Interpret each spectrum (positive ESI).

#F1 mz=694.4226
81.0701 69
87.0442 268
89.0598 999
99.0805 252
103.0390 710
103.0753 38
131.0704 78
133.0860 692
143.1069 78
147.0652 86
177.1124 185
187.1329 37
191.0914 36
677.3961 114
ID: C30H64NO16+; most likely C30H60O16 as [M+NH4]+. No structure assigned. Estimated probability 0.80. Eluted at 5.8 min.
Assigned peaks: m/z 677.3961 C30H61O16+ | m/z 177.1124 C8H17O4+ | m/z 147.0652 C6H11O4+ | m/z 143.1069 C8H15O2+ | m/z 133.0860 C6H13O3+ | m/z 131.0704 C6H11O3+ | m/z 103.0390 C4H7O3+ | m/z 99.0805 C6H11O+ | m/z 89.0598 C4H9O2+ | m/z 87.0442 C4H7O2+ | m/z 81.0701 C6H9+

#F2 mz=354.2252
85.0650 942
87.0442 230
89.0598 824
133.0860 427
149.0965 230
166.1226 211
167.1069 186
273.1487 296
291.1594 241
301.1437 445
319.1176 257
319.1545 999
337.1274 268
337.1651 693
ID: Fragments with one fitting formula: 149.0965 C10H13O+, 133.0860 C6H13O3+, 89.0598 C4H9O2+, 87.0442 C4H7O2+, 85.0650 C5H9O+. Eluted at 5.8 min.

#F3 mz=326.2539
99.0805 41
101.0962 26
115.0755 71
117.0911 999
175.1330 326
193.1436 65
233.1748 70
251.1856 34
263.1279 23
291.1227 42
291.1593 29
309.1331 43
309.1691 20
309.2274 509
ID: [M+NH4]+ of C15H32O6; a weak lead is PPG (5), CC(O)COC(C)COC(C)COC(C)COC(C)CO or something close to it. Likely class: Organooxygen compounds. Estimated probability 0.57. Eluted at 5.6 min.
Assigned peaks: m/z 309.2274 C15H33O6+ | m/z 233.1748 C12H25O4+ | m/z 193.1436 C9H21O4+ | m/z 175.1330 C9H19O3+ | m/z 117.0911 C6H13O2+ | m/z 115.0755 C6H11O2+ | m/z 99.0805 C6H11O+
Possible structures for C15H32O6 [M+NH4]+ (probability): PPG (5), CC(O)COC(C)COC(C)COC(C)COC(C)CO, p=0.33 | OCCCOCCCOCCCOCCCOCCCO, p=0.22 | CC(O)COCC(C)OCC(C)OCC(C)OCC(C)O (in silico), p=0.06 | CC(O)COC(C)COCC(C)OCC(C)OCC(C)O, p=0.04 | CC(O)COCC(C)OC(C)COCC(C)OC(C)CO, p=0.03 | none of these, p=0.32

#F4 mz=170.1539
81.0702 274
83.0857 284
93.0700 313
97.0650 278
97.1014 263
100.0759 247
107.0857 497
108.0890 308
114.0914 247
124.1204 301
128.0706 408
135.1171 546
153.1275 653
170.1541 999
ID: C10H20NO+; most likely C10H19NO as [M+H]+. No structure assigned. Estimated probability 0.84. Eluted at 5.9 min.
Assigned peaks: m/z 170.1541 C10H20NO+ (precursor) | m/z 153.1275 C10H17O+ | m/z 135.1171 C10H15+ | m/z 114.0914 C6H12NO+ | m/z 107.0857 C8H11+ | m/z 100.0759 C5H10NO+ | m/z 97.1014 C7H13+ | m/z 97.0650 C6H9O+ | m/z 93.0700 C7H9+ | m/z 83.0857 C6H11+ | m/z 81.0702 C6H9+

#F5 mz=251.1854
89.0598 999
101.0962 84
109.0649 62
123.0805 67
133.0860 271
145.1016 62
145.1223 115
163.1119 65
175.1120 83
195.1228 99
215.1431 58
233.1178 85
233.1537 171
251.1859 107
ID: [M+H]+ of C12H26O5; a weak lead is Tetraethyleneglycol monobutyl ether, CCCCOCCOCCOCCOCCO or something close to it. Likely class: Organooxygen compounds. Estimated probability 0.57. Eluted at 5.7 min.
Assigned peaks: m/z 251.1859 C12H27O5+ (precursor) | m/z 195.1228 C8H19O5+ | m/z 163.1119 C11H15O+ | m/z 145.1223 C8H17O2+ | m/z 133.0860 C6H13O3+ | m/z 123.0805 C8H11O+ | m/z 109.0649 C7H9O+ | m/z 101.0962 C6H13O+ | m/z 89.0598 C4H9O2+
Possible structures for C12H26O5 [M+H]+ (probability): Tetraethyleneglycol monobutyl ether, CCCCOCCOCCOCCOCCO, p=0.41 | none of these, p=0.59

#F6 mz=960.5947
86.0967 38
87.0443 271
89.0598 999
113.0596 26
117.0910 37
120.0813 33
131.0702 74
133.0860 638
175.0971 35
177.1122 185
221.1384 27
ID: [M+NH4]+ of C42H86O22, probably OCCOCCOCCOCCOCCOCCOCCOCCOCCOCCOCCOCCOCCOCCOCCOCCOCCOCCOCCOCCOCCO. Likely class: Organooxygen compounds. Estimated probability 0.77. Eluted at 5.5 min.
Assigned peaks: m/z 177.1122 C8H17O4+ (*CCOCCOCCOCCO) | m/z 133.0860 C6H13O3+ (*CCOCCOCCO) | m/z 131.0702 C6H11O3+ | m/z 89.0598 C4H9O2+ (*CCOCCO) | m/z 87.0443 C4H7O2+
Possible structures for C42H86O22 [M+NH4]+ (probability): OCCOCCOCCOCCOCCOCCOCCOCCOCCOCCOCCOCCOCCOCCOCCOCCOCCOCCOCCOCCOCCO, p=0.77 | none of these, p=0.23

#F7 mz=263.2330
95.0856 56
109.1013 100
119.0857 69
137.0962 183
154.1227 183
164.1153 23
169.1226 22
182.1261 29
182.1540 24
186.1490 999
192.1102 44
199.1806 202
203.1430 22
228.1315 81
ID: Tentative formulas, best first: C13H31N2O3+ (score 0.18, explains 60%). Eluted at 5.9 min.

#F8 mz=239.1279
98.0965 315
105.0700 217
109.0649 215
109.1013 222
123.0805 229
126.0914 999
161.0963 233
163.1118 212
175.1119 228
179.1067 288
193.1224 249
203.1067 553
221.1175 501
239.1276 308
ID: Composition C13H19O4+; not identified further. Estimated probability 1.00. Eluted at 5.8 min.
Assigned peaks: m/z 239.1276 C13H19O4+ (precursor) | m/z 221.1175 C13H17O3+ | m/z 203.1067 C13H15O2+ | m/z 193.1224 C12H17O2+ | m/z 179.1067 C11H15O2+ | m/z 175.1119 C12H15O+ | m/z 163.1118 C11H15O+ | m/z 161.0963 C11H13O+ | m/z 123.0805 C8H11O+ | m/z 109.1013 C8H13+ | m/z 109.0649 C7H9O+ | m/z 105.0700 C8H9+

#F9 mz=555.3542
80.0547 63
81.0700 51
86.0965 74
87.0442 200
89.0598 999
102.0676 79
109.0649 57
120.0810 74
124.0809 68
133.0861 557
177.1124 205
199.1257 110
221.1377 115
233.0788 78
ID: Best ion formula, uncertain: C30H51O9+. This spectrum alone may not be enough to confirm it. Estimated probability 0.51. Eluted at 5.8 min.
Assigned peaks: m/z 221.1377 C10H21O5+ | m/z 177.1124 C8H17O4+ | m/z 133.0861 C6H13O3+ | m/z 109.0649 C7H9O+ | m/z 89.0598 C4H9O2+ | m/z 87.0442 C4H7O2+ | m/z 81.0700 C6H9+

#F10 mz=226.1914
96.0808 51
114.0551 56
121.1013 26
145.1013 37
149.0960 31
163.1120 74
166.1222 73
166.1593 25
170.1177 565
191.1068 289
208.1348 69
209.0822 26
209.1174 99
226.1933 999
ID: Fragments with one fitting formula: 96.0808 C6H10N+. Eluted at 5.6 min.

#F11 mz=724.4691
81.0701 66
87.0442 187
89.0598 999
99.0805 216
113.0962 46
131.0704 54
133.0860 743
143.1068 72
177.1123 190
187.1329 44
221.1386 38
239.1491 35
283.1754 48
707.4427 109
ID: C32H70NO16+; most likely C32H66O16 as [M+NH4]+. No structure assigned. Likely class: Organooxygen compounds. Estimated probability 0.80. Eluted at 5.8 min.
Assigned peaks: m/z 707.4427 C32H67O16+ | m/z 283.1754 C12H27O7+ | m/z 187.1329 C10H19O3+ | m/z 177.1123 C8H17O4+ | m/z 143.1068 C8H15O2+ | m/z 133.0860 C6H13O3+ | m/z 131.0704 C6H11O3+ | m/z 113.0962 C7H13O+ | m/z 99.0805 C6H11O+ | m/z 89.0598 C4H9O2+ | m/z 87.0442 C4H7O2+ | m/z 81.0701 C6H9+

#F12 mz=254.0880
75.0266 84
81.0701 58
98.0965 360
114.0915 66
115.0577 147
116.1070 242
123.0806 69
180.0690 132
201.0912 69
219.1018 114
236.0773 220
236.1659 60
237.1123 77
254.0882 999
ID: Mass differences fit H2O to 236.0773. Eluted at 5.6 min.

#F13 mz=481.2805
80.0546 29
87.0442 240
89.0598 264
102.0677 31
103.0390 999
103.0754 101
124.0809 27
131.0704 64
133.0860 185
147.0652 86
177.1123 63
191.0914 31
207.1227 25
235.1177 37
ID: Tentative formulas, best first: C26H41O8+ (score 0.54, explains 91%). Assuming C26H41O8+: fragment formulas: 177.1123 C8H17O4+, 147.0652 C6H11O4+, 133.0860 C6H13O3+, 131.0704 C6H11O3+, 103.0754 C5H11O2+, 103.0390 C4H7O3+, 89.0598 C4H9O2+, 87.0442 C4H7O2+. Eluted at 5.6 min.

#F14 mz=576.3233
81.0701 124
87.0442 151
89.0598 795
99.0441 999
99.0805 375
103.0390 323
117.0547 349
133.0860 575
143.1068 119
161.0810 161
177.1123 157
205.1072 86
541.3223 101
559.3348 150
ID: C24H50NO14+; most likely C24H46O14 as [M+NH4]+. No structure assigned. Estimated probability 0.80. Eluted at 5.6 min.
Assigned peaks: m/z 205.1072 C9H17O5+ | m/z 177.1123 C8H17O4+ | m/z 161.0810 C7H13O4+ | m/z 143.1068 C8H15O2+ | m/z 133.0860 C6H13O3+ | m/z 117.0547 C5H9O3+ | m/z 103.0390 C4H7O3+ | m/z 99.0805 C6H11O+ | m/z 99.0441 C5H7O2+ | m/z 89.0598 C4H9O2+ | m/z 87.0442 C4H7O2+ | m/z 81.0701 C6H9+

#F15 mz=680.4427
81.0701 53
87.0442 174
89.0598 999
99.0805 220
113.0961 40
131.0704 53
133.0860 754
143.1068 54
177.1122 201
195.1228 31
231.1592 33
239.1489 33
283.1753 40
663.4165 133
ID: [M+NH4]+ of C30H62O15; a weak lead is OCCOCCOCCOCCOCCOCCOCCCCOCCOCCOCCOCCOCCOCCOCCO or something close to it. Likely class: Organooxygen compounds. Estimated probability 0.52. Eluted at 5.6 min.
Assigned peaks: m/z 663.4165 C30H63O15+ | m/z 283.1753 C12H27O7+ | m/z 177.1122 C8H17O4+ | m/z 143.1068 C8H15O2+ | m/z 133.0860 C6H13O3+ | m/z 131.0704 C6H11O3+ | m/z 99.0805 C6H11O+ | m/z 89.0598 C4H9O2+ | m/z 87.0442 C4H7O2+ | m/z 81.0701 C6H9+
Possible structures for C30H62O15 [M+NH4]+ (probability): CCOCCOCCOCCOCCOCCOCCOCCOCCOCCOCCOCCOCCOCCOCCO, p=0.30 | OCCOCCOCCOCCOCCOCCOCCCCOCCOCCOCCOCCOCCOCCOCCO, p=0.17 | none of these, p=0.53

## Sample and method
Source given for the study: environmental samples
MS platform: Q Exactive
Study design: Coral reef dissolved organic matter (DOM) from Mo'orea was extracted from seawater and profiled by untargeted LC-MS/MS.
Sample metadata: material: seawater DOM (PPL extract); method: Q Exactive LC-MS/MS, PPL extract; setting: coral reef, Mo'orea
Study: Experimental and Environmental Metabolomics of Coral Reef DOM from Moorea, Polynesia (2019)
